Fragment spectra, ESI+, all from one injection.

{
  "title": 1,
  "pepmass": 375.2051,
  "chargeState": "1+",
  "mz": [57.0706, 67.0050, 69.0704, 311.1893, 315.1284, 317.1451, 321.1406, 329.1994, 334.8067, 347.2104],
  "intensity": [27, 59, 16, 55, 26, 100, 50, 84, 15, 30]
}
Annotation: Mass differences fit CO to 347.2104, CH2O2 + H2O to 311.1893. Small ions: 69.0704 C5H9+, 57.0706 C4H9+. Eluted at 14.0 min.

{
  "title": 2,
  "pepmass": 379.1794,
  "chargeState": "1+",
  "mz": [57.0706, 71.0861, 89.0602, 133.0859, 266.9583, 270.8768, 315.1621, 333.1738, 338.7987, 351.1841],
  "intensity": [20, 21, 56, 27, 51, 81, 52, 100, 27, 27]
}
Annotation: Small ions: 133.0859 C6H13O3+, 89.0602 C4H9O2+, 71.0861 C5H11+, 57.0706 C4H9+. Possible markers: 133.0859 (polyethylene glycol unit), 89.0602 (polyethylene glycol unit). Eluted at 13.7 min.

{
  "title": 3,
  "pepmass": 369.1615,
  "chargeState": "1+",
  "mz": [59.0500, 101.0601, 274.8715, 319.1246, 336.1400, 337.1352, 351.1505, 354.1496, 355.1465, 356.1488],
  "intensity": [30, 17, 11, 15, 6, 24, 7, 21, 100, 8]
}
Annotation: Ranked ion formulas (unconfirmed): C21H22FN2O3+ (58% of fragment height); C12H25N4O9+ (51% of fragment height). If right, neutral C21H21FN2O3, [M+H]+. Assuming C21H22FN2O3+: assigned ions: 355.1465 C20H20FN2O3+, 351.1505 C21H20FN2O2+, 337.1352 C20H18FN2O2+, 319.1246 C20H16FN2O+, 101.0601 C5H9O2+, 59.0500 C3H7O+. Eluted at 12.5 min.

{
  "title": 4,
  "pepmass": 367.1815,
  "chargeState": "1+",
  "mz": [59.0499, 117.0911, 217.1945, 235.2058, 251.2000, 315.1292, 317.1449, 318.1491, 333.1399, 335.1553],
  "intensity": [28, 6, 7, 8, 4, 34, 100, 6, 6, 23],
  "label": ["C3H7O+", "C6H13O2+", "", "", "", "C21H16FN2+ (CH8O2 lost)", "C21H18FN2+ (CH6O2 lost)", "", "C21H18FN2O+ (CH6O lost)", "C21H20FN2O+ (CH4O lost)"]
}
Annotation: [M+H]+ of C22H23FN2O2; a weak lead is COC1(C#CC(O)(c2ccccc2)c2ccc(F)nc2)CN2CCC1CC2 or something close to it. Eluted at 14.2 min.

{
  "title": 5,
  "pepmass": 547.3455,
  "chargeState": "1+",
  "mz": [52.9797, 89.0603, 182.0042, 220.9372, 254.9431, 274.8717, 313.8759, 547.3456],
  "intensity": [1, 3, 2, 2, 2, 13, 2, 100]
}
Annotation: Composition C26H52NaO10+; not identified further. Another ion of the same compound would help confirm this. Eluted at 13.3 min.

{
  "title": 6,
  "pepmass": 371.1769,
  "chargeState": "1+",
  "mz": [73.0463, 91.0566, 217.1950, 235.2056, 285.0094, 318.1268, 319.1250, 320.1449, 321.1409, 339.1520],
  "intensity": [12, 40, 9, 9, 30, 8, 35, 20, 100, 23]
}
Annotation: Mass differences fit CH4O to 339.1520. Eluted at 14.0 min.

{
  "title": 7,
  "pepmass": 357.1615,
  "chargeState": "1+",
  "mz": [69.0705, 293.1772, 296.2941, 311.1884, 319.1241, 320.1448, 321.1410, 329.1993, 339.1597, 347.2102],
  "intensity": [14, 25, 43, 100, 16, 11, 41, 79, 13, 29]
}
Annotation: Mass differences fit 2 H2O to 321.1410. Small ions: 69.0705 C5H9+. Eluted at 14.2 min.

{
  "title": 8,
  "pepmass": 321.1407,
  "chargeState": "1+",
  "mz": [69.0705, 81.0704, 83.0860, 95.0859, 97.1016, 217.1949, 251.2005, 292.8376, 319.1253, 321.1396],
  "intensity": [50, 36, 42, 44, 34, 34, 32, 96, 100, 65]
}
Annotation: Small ions: 97.1016 C7H13+, 95.0859 C7H11+, 83.0860 C6H11+, 81.0704 C6H9+, 69.0705 C5H9+. Eluted at 14.2 min.

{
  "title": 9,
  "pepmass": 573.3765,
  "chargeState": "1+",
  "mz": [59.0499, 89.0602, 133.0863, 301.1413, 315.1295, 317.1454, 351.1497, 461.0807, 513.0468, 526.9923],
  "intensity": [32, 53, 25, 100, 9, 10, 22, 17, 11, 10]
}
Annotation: Ranked ion formulas (unconfirmed): C27H58O10P+ (64% of fragment height). Small ions: 133.0863 C6H13O3+, 89.0602 C4H9O2+, 59.0499 C3H7O+. Possible markers: 133.0863 (polyethylene glycol unit), 89.0602 (polyethylene glycol unit). Eluted at 14.0 min.

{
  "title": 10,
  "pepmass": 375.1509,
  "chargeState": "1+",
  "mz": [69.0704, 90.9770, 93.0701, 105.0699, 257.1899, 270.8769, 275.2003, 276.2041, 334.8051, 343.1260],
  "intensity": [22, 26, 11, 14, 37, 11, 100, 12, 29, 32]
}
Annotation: Mass differences fit CH4O to 343.1260. Small ions: 105.0699 C8H9+, 93.0701 C7H9+, 69.0704 C5H9+. Eluted at 13.6 min.

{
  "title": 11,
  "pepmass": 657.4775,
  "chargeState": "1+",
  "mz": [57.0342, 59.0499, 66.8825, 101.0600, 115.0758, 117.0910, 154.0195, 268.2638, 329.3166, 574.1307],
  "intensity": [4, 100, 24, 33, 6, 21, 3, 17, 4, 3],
  "label": ["C3H5O+", "C3H7O+", "", "C5H9O2+", "C6H11O2+", "C6H13O2+", "", "", "", ""]
}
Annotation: [M+H]+ of C33H68O12; a weak lead is PPG (11), CC(O)COC(C)COC(C)COC(C)COC(C)COC(C)COC(C)COC(C)COC(C)COC(C)COC(C)CO or something close to it. The call may need more than this one scan. Eluted at 12.6 min.
Candidates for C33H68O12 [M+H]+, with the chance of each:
- PPG (11), CC(O)COC(C)COC(C)COC(C)COC(C)COC(C)COC(C)COC(C)COC(C)COC(C)COC(C)CO: 0.37
- none of these: 0.63

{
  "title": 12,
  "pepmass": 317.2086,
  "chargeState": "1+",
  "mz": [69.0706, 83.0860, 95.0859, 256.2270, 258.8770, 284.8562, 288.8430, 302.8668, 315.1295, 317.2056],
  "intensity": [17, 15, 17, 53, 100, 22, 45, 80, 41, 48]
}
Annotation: Small ions: 95.0859 C7H11+, 83.0860 C6H11+, 69.0706 C5H9+. Eluted at 13.9 min.

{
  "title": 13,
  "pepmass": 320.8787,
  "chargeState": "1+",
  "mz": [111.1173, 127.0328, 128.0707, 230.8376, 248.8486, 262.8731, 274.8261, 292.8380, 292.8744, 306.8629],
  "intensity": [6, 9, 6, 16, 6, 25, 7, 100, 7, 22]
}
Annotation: Likely inorganic or metal-containing ion. Eluted at 13.4 min.

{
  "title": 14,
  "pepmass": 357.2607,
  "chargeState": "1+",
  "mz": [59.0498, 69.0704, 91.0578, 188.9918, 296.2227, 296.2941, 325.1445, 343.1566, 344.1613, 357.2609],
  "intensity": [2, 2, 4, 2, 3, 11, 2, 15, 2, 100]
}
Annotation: Small ions: 69.0704 C5H9+, 59.0498 C3H7O+. Eluted at 12.6 min.

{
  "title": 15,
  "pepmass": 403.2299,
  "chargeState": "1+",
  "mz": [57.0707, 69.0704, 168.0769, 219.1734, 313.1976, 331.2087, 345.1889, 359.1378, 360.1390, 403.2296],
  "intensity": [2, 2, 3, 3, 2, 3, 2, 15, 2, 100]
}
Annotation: Best ion formula, uncertain: C18H36NaO8+. Eluted at 11.3 min.

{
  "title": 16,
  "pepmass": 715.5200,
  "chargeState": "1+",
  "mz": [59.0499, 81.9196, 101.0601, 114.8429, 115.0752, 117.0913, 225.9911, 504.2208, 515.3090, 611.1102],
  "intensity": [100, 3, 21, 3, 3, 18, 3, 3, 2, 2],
  "label": ["C3H7O+", "", "C5H9O2+", "", "", "C6H13O2+", "", "", "", ""]
}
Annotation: Likely PPG (12), CC(O)COC(C)COC(C)COC(C)COC(C)COC(C)COC(C)COC(C)COC(C)COC(C)COC(C)COC(C)CO (C36H74O13, [M+H]+). Eluted at 13.2 min.
Candidates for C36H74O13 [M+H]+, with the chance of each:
- PPG (12), CC(O)COC(C)COC(C)COC(C)COC(C)COC(C)COC(C)COC(C)COC(C)COC(C)COC(C)COC(C)CO: 0.89
- none of these: 0.11

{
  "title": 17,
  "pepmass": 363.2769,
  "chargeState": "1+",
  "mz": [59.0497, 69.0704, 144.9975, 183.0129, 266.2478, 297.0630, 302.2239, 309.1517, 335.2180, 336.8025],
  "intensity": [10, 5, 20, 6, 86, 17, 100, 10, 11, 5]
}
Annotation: Small ions: 69.0704 C5H9+, 59.0497 C3H7O+. Eluted at 14.1 min.

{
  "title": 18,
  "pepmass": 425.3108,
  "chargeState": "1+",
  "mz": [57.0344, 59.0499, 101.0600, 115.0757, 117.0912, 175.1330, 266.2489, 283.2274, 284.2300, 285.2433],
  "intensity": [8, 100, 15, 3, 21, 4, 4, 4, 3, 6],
  "label": ["C3H5O+", "C3H7O+", "C5H9O2+", "", "C6H13O2+", "", "", "", "", ""]
}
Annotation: Likely PPG (7), CC(O)COC(C)COC(C)COC(C)COC(C)COC(C)COC(C)CO (C21H44O8, [M+H]+). Likely class: Organooxygen compounds. Eluted at 11.1 min.
Candidates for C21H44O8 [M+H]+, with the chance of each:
- PPG (7), CC(O)COC(C)COC(C)COC(C)COC(C)COC(C)COC(C)CO: 0.72
- none of these: 0.28

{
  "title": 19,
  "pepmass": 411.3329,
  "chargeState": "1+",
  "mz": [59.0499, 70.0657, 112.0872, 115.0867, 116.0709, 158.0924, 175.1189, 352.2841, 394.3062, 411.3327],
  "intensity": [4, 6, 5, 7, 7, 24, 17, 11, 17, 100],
  "label": ["C3H7O+", "C4H8N+", "C5H10N3+", "C5H11N2O+", "C5H10NO2+", "C6H12N3O2+", "C6H15N4O2+", "C19H36N4O2+•", "C22H40N3O3+ (NH3 lost)", "C22H43N4O3+ precursor"]
}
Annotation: A weak lead: FA 16:1 amide of arginine, C22H42N4O3, [M+H]+. Eluted at 12.8 min.

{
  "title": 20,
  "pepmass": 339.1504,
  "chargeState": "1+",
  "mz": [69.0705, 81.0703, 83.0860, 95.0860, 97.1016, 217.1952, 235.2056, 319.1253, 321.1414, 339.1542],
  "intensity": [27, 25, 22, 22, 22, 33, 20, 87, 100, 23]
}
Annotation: Mass differences fit H2O to 321.1414. Small ions: 97.1016 C7H13+, 95.0860 C7H11+, 83.0860 C6H11+, 81.0703 C6H9+, 69.0705 C5H9+. Eluted at 14.0 min.

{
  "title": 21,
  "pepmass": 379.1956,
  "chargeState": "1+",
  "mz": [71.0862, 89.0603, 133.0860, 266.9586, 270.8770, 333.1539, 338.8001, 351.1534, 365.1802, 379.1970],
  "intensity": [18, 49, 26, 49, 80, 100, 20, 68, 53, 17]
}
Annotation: Mass differences fit C2H6O to 333.1539. Small ions: 133.0860 C6H13O3+, 89.0603 C4H9O2+, 71.0862 C5H11+. Possible markers: 133.0860 (polyethylene glycol unit), 89.0603 (polyethylene glycol unit). Eluted at 12.5 min.

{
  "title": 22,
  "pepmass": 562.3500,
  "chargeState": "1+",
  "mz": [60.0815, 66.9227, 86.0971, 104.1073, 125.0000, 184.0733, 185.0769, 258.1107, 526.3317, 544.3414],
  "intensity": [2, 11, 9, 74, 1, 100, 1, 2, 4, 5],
  "label": ["", "", "C5H12N+", "C5H14NO+", "", "C5H15NO4P+", "", "", "C28H49NO6P+ (2 H2O lost)", "C28H51NO7P+ (H2O lost)"]
}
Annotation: Probably PC 20:2, C28H52NO8P, as [M+H]+. Eluted at 12.3 min.

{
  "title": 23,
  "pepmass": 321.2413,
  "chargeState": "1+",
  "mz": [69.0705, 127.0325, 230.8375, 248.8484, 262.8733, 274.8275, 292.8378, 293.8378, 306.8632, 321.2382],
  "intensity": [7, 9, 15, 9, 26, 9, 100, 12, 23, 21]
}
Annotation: Small ions: 69.0705 C5H9+. Eluted at 13.2 min.

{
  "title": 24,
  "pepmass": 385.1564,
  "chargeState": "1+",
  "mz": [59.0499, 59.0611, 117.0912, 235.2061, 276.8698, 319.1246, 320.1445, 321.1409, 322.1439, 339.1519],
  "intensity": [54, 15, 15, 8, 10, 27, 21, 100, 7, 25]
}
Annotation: Mass differences fit CH2O2 to 339.1519, CH2O2 + H2O to 321.1409. Small ions: 117.0912 C6H13O2+, 59.0611 C2H7N2+. Eluted at 14.1 min.

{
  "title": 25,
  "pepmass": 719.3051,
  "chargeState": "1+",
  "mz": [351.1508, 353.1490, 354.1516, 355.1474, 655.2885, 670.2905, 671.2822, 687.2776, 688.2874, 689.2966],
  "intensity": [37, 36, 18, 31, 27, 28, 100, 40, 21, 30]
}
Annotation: Mass differences fit CH2O to 689.2966. Eluted at 14.0 min.

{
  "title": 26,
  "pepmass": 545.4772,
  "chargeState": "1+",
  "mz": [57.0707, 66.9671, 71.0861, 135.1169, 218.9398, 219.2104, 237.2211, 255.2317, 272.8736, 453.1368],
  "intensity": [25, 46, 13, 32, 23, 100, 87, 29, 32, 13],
  "label": ["C4H9+", "", "C5H11+", "C10H15+", "", "C16H27+", "C16H29O+", "C16H31O2+", "", ""]
}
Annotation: Best ion formula, uncertain: C32H65O6+. Eluted at 14.1 min.

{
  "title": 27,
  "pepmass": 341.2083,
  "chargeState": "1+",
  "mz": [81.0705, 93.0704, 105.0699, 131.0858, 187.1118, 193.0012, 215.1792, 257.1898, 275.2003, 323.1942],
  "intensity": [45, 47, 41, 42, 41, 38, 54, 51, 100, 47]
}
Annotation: Small ions: 131.0858 C10H11+, 105.0699 C8H9+, 93.0704 C7H9+, 81.0705 C6H9+. Eluted at 13.4 min.

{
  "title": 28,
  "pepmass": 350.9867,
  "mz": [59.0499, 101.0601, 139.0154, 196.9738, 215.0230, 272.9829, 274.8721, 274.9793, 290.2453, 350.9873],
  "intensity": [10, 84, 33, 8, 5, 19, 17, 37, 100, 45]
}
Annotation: Small ions: 101.0601 C5H9O2+, 59.0499 C3H7O+. Eluted at 13.9 min.

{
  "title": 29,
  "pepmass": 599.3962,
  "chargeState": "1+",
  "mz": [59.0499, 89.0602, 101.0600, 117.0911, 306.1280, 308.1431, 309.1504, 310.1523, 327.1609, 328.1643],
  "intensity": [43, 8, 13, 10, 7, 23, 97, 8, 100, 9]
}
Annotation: Small ions: 117.0911 C6H13O2+, 101.0600 C5H9O2+, 89.0602 C4H9O2+. Eluted at 14.0 min.

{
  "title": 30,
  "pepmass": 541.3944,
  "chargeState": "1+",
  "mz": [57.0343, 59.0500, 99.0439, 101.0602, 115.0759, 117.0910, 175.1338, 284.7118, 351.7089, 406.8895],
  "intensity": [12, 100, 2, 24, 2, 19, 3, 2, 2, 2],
  "label": ["C3H5O+", "C3H7O+", "", "C5H9O2+", "", "C6H13O2+", "", "", "", ""]
}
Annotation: Likely PPG (9), CC(O)COC(C)COC(C)COC(C)COC(C)COC(C)COC(C)COC(C)COC(C)CO (C27H56O10, [M+H]+). Likely class: Organooxygen compounds. Eluted at 10.9 min.
Candidates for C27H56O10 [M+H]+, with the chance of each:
- PPG (9), CC(O)COC(C)COC(C)COC(C)COC(C)COC(C)COC(C)COC(C)COC(C)CO: 0.71
- none of these: 0.29

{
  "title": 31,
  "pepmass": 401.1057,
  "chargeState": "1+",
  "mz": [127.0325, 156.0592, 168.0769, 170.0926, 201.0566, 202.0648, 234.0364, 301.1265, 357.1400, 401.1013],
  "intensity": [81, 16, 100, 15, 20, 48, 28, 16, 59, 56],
  "label": ["C5H7N2S+", "C6H10N3S+", "C7H10N3O2+", "C7H12N3O2+", "", "C7H12N3O2S+", "C7H12N3O2S2+", "C11H21N6S2+ (C3O4 lost)", "", ""]
}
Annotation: Best ion formula, uncertain: C14H21N6O4S2+. Eluted at 10.5 min.
Candidates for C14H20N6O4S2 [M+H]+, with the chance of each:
- ovothiol A disulfide, Cn1cnc(SSc2ncn(C)c2CC(N)C(=O)O)c1CC(N)C(=O)O: 0.45
- none of these: 0.55

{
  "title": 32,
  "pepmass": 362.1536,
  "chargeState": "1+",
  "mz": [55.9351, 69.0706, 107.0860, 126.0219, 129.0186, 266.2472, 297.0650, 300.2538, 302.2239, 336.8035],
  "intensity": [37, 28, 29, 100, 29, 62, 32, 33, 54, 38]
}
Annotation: Small ions: 129.0186 C5H5O4+, 107.0860 C8H11+, 69.0706 C5H9+. Eluted at 13.7 min.

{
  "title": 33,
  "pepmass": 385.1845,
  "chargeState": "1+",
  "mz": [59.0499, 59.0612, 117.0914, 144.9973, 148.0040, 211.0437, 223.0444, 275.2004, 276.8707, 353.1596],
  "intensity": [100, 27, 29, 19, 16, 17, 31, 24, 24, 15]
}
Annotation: Mass differences fit CH4O to 353.1596. Small ions: 117.0914 C6H13O2+. Eluted at 13.6 min.

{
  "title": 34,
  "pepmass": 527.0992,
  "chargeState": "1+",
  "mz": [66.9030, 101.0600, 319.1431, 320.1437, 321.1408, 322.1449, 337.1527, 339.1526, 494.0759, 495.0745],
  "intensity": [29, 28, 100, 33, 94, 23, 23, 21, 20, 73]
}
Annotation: Mass differences fit CH4O to 495.0745. Small ions: 101.0600 C5H9O2+. Eluted at 14.1 min.

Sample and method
Source: Bathymodiolus puteoserpentis
Acquired on: Q Exactive
Preparation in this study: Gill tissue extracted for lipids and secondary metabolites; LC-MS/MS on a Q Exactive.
Material: gill tissue
Title: Bathymodiolus comp
